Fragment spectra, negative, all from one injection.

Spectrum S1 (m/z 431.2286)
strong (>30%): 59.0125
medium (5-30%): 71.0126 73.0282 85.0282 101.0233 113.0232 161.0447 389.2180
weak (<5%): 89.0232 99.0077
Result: Best ion formula, uncertain: C21H35O9-. This spectrum alone may not be enough to confirm it. CE 27.5.

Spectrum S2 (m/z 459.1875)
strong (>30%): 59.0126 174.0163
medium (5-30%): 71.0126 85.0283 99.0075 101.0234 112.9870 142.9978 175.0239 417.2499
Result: C21H31O11-; most likely C21H32O11 as [M-H]-. No structure assigned. CE 27.5.

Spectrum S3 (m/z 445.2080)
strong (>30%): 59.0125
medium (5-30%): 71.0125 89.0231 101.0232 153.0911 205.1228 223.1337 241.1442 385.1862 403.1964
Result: Ion formula C21H33O10-; adduct and structure open. CE 27.5.

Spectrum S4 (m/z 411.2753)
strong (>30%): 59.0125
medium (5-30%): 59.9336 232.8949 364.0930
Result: C23H39O6-; most likely C23H40O6 as [M-H]-. No structure assigned. CE 27.5.

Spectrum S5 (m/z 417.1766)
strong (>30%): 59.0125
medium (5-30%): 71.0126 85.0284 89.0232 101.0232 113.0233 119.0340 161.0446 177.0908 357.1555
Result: Best ion formula, uncertain: C19H29O10-. This spectrum alone may not be enough to confirm it. CE 27.5.

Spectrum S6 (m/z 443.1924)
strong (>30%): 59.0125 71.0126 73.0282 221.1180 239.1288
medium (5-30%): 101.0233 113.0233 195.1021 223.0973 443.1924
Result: No annotation. CE 27.5.

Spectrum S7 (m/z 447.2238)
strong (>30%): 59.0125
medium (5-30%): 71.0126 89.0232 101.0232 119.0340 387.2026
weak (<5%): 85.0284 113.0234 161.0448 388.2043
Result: Mass differences fit C2H4O2 to 387.2026. Candidate ion formulas, none certain: C22H31N4O6- (94% of fragment height). CE 27.5.

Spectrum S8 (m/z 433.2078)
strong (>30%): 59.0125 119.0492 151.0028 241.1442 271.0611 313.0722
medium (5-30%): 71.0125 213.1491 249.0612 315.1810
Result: Best ion formula, uncertain: C20H33O10-. (p = 0.83). CE 27.5.
Candidates for C19H32O8 [M+HCOO]-, with the chance of each: 0.14 9,13-Dihydroxy-4-megastigmen-3-one 9-glucoside, CC(CCC1C(CO)=CC(=O)CC1(C)C)OC1OC(CO)C(O)C(O)C1O; 0.06 CC(O)CCC1C(COC2OC(CO)C(O)C(O)C2O)=CC(=O)CC1(C)C; 0.04 icariside B5, CC1=CC(=O)CC(C)(C)C1(O)CCC(C)OC1OC(CO)C(O)C(O)C1O; 0.76 not listed
Peaks: 315.1810: C16H27O6-; 249.0612: C9H13O8-; 241.1442: C13H21O4-; 213.1491: C12H21O3-

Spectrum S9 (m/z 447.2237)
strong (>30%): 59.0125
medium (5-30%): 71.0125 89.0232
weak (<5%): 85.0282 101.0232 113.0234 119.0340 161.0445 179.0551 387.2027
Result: Best ion formula, uncertain: C21H35O10-. This spectrum alone may not be enough to confirm it. CE 27.5.

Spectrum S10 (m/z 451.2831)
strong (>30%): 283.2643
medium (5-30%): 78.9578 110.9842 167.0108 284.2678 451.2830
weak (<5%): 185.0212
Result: [M-H]- of C22H45O7P; probably CCCCCCCCCCCCCCCCCC(=O)OCC(O)COP(=O)(O)OC or a near isomer. Class: Glycerophospholipids. (p = 0.72). CE 27.5.
Candidates for C22H45O7P [M-H]-, with the chance of each: 0.72 CCCCCCCCCCCCCCCCCC(=O)OCC(O)COP(=O)(O)OC; 0.03 CCCCCCCCCCCCCCCCCC(=O)OC(CO)COP(=O)(O)OC (in silico); 0.25 not listed
Peaks: 451.2830: C22H44O7P- (precursor); 283.2643: C18H35O2-; 167.0108: C4H8O5P-

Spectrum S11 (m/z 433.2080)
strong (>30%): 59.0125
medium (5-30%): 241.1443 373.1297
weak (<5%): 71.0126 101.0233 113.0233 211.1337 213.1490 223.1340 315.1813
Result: Ion formula C20H33O10-; adduct and structure open. CE 27.5.

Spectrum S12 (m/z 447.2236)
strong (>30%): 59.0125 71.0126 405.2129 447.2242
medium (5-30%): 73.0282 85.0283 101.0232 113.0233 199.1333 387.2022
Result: Mass differences fit C2H2O to 405.2129, C2H4O2 to 387.2022. CE 27.5.

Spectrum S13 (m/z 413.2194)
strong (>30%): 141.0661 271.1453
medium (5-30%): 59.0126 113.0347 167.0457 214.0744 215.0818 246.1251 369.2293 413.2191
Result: Best ion formula, uncertain: C22H29N4O4-. (p = 0.86). CE 27.5.
Peaks: 413.2191: C22H29N4O4- (precursor); 369.2293: C21H29N4O2- (loss of CO2); 271.1453: C16H19N2O2-; 246.1251: C13H16N3O2-; 215.0818: C12H11N2O2-; 214.0744: C12H10N2O2-•; 167.0457: C7H7N2O3-; 141.0661: C6H9N2O2-; 113.0347: C4H5N2O2-

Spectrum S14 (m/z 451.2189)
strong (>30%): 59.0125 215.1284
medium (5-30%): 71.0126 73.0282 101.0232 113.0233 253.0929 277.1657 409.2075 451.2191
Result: C20H35O11-; most likely C20H36O11 as [M-H]-. No structure assigned. CE 27.5.

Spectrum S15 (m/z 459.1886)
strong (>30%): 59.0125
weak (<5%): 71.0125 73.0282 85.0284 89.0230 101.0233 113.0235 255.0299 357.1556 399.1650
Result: Candidate ion formulas, none certain: C22H27N4O7- (90% of fragment height). CE 27.5.

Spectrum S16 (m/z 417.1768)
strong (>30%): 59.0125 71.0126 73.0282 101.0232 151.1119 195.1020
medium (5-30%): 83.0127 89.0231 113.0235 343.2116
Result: C19H29O10-; most likely C19H30O10 as [M-H]-. No structure assigned. CE 27.5.

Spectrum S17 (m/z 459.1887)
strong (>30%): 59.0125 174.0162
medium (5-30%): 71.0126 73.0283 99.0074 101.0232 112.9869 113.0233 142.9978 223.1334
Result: C21H31O11-; most likely C21H32O11 as [M-H]-. No structure assigned. CE 27.5.

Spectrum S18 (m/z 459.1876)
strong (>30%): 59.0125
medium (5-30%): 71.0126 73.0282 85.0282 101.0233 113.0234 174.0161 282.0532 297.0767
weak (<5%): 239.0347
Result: C21H31O11-; most likely C21H32O11 as [M-H]-. No structure assigned. CE 27.5.

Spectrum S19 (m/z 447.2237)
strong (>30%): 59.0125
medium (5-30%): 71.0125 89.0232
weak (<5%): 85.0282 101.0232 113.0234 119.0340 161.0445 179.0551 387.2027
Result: Best ion formula, uncertain: C21H35O10-. This spectrum alone may not be enough to confirm it. CE 27.5.

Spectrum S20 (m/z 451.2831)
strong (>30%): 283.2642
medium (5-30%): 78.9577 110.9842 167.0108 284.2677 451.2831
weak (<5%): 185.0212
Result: [M-H]- of C22H45O7P; probably CCCCCCCCCCCCCCCCCC(=O)OCC(O)COP(=O)(O)OC or a near isomer. (p = 0.72). CE 27.5.
Candidates for C22H45O7P [M-H]-, with the chance of each: 0.72 CCCCCCCCCCCCCCCCCC(=O)OCC(O)COP(=O)(O)OC; 0.03 CCCCCCCCCCCCCCCCCC(=O)OC(CO)COP(=O)(O)OC (in silico); 0.25 not listed
Peaks: 451.2831: C22H44O7P- (precursor); 283.2642: C18H35O2-; 167.0108: C4H8O5P-

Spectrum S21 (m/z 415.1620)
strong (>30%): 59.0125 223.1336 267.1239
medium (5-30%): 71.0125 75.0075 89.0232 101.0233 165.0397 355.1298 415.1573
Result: Candidate ion formulas, none certain: C20H23N4O6- (92% of fragment height). CE 27.5.

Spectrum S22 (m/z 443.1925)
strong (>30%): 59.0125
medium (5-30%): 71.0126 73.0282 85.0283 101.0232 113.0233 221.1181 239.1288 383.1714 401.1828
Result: Mass differences fit C2H2O to 401.1828, C2H4O2 to 383.1714. CE 27.5.

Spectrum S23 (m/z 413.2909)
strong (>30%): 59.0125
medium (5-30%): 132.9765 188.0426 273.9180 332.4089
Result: C23H41O6-; most likely C23H42O6 as [M-H]-. No structure assigned. CE 27.5.

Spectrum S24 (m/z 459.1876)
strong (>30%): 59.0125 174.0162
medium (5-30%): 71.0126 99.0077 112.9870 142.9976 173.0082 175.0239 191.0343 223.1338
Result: C21H31O11-; most likely C21H32O11 as [M-H]-. No structure assigned. CE 27.5.

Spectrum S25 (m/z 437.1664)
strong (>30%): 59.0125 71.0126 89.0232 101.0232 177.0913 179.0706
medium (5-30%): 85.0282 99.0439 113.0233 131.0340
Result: C18H29O12-; most likely C18H30O12 as [M-H]-. No structure assigned. CE 27.5.

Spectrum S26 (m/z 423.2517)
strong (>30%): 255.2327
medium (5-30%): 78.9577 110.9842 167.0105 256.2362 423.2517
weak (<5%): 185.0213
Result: Candidate ion formulas, none certain: C20H40O7P- (43% of fragment height). CE 27.5.

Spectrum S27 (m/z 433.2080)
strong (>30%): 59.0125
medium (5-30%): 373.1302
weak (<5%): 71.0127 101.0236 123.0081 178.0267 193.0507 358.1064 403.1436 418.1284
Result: Ion formula C20H33O10-; adduct and structure open. CE 27.5.

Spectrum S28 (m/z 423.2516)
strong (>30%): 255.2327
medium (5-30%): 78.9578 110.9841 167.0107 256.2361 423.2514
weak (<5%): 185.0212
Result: Candidate ion formulas, none certain: C20H40O7P- (43% of fragment height). CE 27.5.

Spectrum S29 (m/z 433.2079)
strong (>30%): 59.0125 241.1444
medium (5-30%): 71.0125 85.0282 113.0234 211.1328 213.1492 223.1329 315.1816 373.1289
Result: Ion formula C20H33O10-; adduct and structure open. CE 27.5.

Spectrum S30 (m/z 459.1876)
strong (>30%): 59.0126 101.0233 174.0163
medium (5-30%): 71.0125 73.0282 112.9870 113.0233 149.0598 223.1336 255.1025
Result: C21H31O11-; most likely C21H32O11 as [M-H]-. No structure assigned. CE 27.5.

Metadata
Species named by the depositors: Sesbania cannabina
Acquired on: Q Exactive
Project: Reference metabolome of Sesbania cannabina, several tissues, redundant spectra removed
